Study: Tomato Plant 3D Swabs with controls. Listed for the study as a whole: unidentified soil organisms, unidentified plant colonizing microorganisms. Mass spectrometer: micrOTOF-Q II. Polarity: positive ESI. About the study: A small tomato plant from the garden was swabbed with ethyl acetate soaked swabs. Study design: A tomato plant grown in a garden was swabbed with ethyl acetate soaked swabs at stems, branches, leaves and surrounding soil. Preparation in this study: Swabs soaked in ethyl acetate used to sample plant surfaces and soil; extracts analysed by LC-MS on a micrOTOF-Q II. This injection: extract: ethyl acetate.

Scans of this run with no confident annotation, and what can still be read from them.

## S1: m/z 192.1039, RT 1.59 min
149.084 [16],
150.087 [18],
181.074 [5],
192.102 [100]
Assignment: Ion formula probably C11H14NO2+.

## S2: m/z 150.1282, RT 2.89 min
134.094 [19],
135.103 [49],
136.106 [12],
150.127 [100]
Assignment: Ion formula probably C10H16N+. A better scan would help confirm this.

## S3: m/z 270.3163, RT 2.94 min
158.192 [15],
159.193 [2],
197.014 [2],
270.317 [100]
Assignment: Ion formula probably C18H40N+.
Peak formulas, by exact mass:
  270.317: C18H40N+ (precursor)
  158.192: C10H24N+

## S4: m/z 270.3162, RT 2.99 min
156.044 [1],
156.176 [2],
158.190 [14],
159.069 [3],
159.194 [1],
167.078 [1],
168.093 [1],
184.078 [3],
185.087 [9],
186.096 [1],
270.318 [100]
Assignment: Composition C18H40N+; not identified further. A better scan would help confirm this.

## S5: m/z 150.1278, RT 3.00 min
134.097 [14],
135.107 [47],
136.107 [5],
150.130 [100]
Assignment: Ion formula probably C10H16N+.
Peak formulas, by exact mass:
  150.130: C10H16N+ (precursor)
  134.097: C9H12N+ loss of CH4

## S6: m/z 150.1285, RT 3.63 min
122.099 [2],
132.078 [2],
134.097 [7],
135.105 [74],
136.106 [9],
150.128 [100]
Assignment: Ion formula probably C10H16N+.
Peak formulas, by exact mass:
  150.128: C10H16N+ (precursor)
  134.097: C9H12N+ loss of CH4

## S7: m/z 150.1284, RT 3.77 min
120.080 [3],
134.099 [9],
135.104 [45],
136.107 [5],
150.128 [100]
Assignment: Ion formula probably C10H16N+.
Peak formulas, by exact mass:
  150.128: C10H16N+ (precursor)
  134.099: C9H12N+ loss of CH4
  120.080: C8H10N+ loss of C2H6

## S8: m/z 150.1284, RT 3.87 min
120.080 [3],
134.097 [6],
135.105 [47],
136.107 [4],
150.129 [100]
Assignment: Ion formula probably C10H16N+.
Peak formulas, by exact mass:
  150.129: C10H16N+ (precursor)
  134.097: C9H12N+ loss of CH4
  120.080: C8H10N+ loss of C2H6

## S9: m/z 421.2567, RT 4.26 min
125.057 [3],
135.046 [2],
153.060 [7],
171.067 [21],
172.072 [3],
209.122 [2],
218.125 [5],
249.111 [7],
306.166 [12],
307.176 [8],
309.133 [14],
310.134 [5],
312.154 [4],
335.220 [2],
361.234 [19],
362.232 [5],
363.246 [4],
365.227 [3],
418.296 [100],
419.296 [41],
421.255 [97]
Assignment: Ion formula probably C22H38NaO6+. A better scan would help confirm this. Some main peaks are unassigned, so the spectrum may be mixed.

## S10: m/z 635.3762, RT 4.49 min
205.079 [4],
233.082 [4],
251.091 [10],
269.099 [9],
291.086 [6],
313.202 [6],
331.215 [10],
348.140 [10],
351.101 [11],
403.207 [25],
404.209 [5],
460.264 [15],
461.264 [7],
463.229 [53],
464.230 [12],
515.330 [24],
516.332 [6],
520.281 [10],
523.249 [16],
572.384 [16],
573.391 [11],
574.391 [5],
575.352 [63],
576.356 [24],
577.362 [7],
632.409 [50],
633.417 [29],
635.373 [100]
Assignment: Ion C33H56NaO10+, likely [M+Na]+ of C33H56O10; structure open.
Peak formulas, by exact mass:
  635.373: C33H56NaO10+ (precursor)
  575.352: C31H52NaO8+ loss of C2H4O2
  523.249: C25H40NaO10+
  463.229: C23H36NaO8+
  403.207: C21H32NaO6+
  331.215: C17H31O6+

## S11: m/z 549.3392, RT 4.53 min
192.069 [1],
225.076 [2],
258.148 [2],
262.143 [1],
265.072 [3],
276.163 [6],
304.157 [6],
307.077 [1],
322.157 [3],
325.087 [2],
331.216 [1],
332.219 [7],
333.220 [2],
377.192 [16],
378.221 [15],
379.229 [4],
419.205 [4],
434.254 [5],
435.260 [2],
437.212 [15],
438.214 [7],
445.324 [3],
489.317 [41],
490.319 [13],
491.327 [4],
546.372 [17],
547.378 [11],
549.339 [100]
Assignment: Ion formula probably C29H50NaO8+.

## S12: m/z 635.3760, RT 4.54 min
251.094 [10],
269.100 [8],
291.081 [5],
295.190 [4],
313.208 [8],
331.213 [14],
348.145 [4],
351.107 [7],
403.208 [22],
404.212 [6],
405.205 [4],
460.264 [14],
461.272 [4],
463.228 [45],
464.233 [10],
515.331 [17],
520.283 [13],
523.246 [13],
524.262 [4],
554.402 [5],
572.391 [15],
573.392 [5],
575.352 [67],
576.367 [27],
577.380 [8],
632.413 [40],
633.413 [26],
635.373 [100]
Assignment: Ion C33H56NaO10+, likely [M+Na]+ of C33H56O10; structure open.
Peak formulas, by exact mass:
  635.373: C33H56NaO10+ (precursor)
  575.352: C31H52NaO8+ loss of C2H4O2
  463.228: C23H36NaO8+
  403.208: C21H32NaO6+
  351.107: C15H20NaO8+
  251.094: C13H15O5+

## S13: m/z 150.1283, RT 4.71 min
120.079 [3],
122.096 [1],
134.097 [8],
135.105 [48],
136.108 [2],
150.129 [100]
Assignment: Ion formula probably C10H16N+.
Peak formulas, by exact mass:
  150.129: C10H16N+ (precursor)
  134.097: C9H12N+ loss of CH4

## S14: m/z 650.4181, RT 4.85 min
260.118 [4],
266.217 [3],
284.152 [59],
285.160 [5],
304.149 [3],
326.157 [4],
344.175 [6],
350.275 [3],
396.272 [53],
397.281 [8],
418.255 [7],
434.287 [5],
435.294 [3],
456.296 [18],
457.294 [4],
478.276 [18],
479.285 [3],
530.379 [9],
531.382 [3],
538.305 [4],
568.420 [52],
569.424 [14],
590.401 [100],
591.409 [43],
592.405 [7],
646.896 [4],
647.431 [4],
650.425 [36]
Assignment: Ion C34H61NNaO9+, likely [M+Na]+ of C34H61NO9; structure open.
Peak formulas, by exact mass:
  650.425: C34H61NNaO9+ (precursor)
  590.401: C32H57NNaO7+ loss of C2H4O2
  538.305: C26H45NNaO9+
  530.379: C30H53NNaO5+
  478.276: C24H41NNaO7+
  457.294: C26H42NaO5+
  397.281: C19H41O8+
  344.175: C16H26NO7+
  284.152: C14H22NO5+

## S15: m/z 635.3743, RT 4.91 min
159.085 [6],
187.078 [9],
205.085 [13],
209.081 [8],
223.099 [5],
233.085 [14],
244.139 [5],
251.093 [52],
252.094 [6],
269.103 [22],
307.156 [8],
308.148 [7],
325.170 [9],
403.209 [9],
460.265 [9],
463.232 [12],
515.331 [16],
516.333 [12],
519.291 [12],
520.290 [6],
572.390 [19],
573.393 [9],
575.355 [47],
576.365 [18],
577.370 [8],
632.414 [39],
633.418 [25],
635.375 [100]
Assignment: Ion C33H56NaO10+, likely [M+Na]+ of C33H56O10; structure open.
Peak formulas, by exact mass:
  635.375: C33H56NaO10+ (precursor)
  575.355: C31H52NaO8+ loss of C2H4O2
  519.291: C27H44NaO8+
  515.331: C29H48NaO6+
  463.232: C23H36NaO8+
  403.209: C21H32NaO6+
  223.099: C12H15O4+
  187.078: C12H11O2+

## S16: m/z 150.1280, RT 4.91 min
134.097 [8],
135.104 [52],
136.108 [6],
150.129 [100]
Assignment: Ion formula probably C10H16N+.
Peak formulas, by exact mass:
  150.129: C10H16N+ (precursor)
  134.097: C9H12N+ loss of CH4

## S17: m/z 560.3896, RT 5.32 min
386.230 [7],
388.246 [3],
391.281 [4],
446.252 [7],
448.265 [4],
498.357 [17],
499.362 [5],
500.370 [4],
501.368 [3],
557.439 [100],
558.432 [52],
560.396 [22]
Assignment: Ion formula probably C31H55NNaO6+. A better scan would help confirm this. Some main peaks are unassigned, so the spectrum may be mixed.

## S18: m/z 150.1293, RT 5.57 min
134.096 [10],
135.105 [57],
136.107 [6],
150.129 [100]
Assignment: Ion formula probably C10H16N+.
Peak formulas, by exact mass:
  150.129: C10H16N+ (precursor)
  134.096: C9H12N+ loss of CH4

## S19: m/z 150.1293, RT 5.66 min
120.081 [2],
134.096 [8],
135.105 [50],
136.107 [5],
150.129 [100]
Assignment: Ion formula probably C10H16N+.
Peak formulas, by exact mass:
  150.129: C10H16N+ (precursor)
  134.096: C9H12N+ loss of CH4
